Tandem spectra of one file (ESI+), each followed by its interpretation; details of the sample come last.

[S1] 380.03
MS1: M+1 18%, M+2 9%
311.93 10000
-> Reads as inorganic or metal-containing ion. A better scan would help confirm this. Observed at 682 s. Collision energy 35.

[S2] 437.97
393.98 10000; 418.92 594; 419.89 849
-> Reads as inorganic or metal-containing ion. Observed at 645 s. Collision energy 35.

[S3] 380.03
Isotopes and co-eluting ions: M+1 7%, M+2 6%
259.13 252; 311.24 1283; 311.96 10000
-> Reads as inorganic or metal-containing ion. A better scan would help confirm this. Observed at 693 s. Collision energy 35.

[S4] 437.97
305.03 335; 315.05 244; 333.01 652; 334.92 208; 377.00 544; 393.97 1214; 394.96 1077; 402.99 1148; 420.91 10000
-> Reads as inorganic or metal-containing ion. A better scan would help confirm this. Observed at 649 s. Collision energy 35.

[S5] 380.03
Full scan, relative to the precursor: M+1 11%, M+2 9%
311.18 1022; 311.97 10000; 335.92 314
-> Reads as inorganic or metal-containing ion. A better scan would help confirm this. Observed at 638 s. Collision energy 35.

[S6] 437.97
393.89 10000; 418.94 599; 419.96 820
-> Reads as inorganic or metal-containing ion. Observed at 642 s. Collision energy 35.

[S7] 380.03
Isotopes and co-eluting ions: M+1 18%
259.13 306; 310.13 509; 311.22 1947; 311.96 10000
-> Reads as inorganic or metal-containing ion. A better scan would help confirm this. Observed at 692 s. Collision energy 35.

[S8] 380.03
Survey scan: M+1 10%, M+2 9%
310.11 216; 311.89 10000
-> Reads as inorganic or metal-containing ion. A better scan would help confirm this. Observed at 680 s. Collision energy 35.

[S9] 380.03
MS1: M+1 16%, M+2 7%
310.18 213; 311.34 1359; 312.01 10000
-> Reads as inorganic or metal-containing ion. A better scan would help confirm this. Observed at 684 s. Collision energy 35.

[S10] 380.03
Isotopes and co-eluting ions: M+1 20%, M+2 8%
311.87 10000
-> Reads as inorganic or metal-containing ion. A better scan would help confirm this. Observed at 679 s. Collision energy 35.

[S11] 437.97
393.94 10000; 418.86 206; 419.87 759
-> Reads as inorganic or metal-containing ion. Observed at 640 s. Collision energy 35.

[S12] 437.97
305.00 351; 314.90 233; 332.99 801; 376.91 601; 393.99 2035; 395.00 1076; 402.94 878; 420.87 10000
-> Reads as inorganic or metal-containing ion. Observed at 639 s. Collision energy 35.

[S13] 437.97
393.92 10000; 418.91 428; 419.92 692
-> Reads as inorganic or metal-containing ion. A better scan would help confirm this. Observed at 647 s. Collision energy 35.

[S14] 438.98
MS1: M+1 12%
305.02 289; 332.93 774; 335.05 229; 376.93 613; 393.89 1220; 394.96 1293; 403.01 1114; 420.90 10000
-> Reads as inorganic or metal-containing ion. Observed at 641 s. Collision energy 35.

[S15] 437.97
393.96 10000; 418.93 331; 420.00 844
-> Reads as inorganic or metal-containing ion. A better scan would help confirm this. Observed at 651 s. Collision energy 35.

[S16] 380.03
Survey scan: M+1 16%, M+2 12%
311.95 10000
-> Reads as inorganic or metal-containing ion. A better scan would help confirm this. Observed at 688 s. Collision energy 35.

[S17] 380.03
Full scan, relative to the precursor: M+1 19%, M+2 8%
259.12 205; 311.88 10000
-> Reads as inorganic or metal-containing ion. Observed at 690 s. Collision energy 35.

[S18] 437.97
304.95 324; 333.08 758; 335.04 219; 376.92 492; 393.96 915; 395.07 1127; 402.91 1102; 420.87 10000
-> Reads as inorganic or metal-containing ion. Observed at 645 s. Collision energy 35.

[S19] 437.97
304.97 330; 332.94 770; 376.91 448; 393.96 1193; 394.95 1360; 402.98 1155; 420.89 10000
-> Reads as inorganic or metal-containing ion. Observed at 647 s. Collision energy 35.

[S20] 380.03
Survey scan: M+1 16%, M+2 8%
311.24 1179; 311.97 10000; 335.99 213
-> Reads as inorganic or metal-containing ion. Observed at 677 s. Collision energy 35.

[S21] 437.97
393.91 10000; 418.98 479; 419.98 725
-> Reads as inorganic or metal-containing ion. A better scan would help confirm this. Observed at 643 s. Collision energy 35.

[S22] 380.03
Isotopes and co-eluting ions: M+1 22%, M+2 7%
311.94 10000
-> Reads as inorganic or metal-containing ion. A better scan would help confirm this. Observed at 686 s. Collision energy 35.

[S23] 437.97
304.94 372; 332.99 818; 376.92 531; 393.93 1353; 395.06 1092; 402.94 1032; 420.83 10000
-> Reads as inorganic or metal-containing ion. A better scan would help confirm this. Observed at 643 s. Collision energy 35.

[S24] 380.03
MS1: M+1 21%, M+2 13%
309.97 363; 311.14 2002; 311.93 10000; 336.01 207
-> Reads as inorganic or metal-containing ion. Observed at 671 s. Collision energy 35.

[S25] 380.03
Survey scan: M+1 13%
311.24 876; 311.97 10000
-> Reads as inorganic or metal-containing ion. A better scan would help confirm this. Observed at 666 s. Collision energy 35.

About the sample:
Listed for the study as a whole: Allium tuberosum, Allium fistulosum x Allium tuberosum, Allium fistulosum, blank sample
Acquired on: LTQ-FT (Thermo Fisher Scientific)
This injection: tissue: leaf; cultivar: Kinumidori; organism: Allium tuberosum
Study: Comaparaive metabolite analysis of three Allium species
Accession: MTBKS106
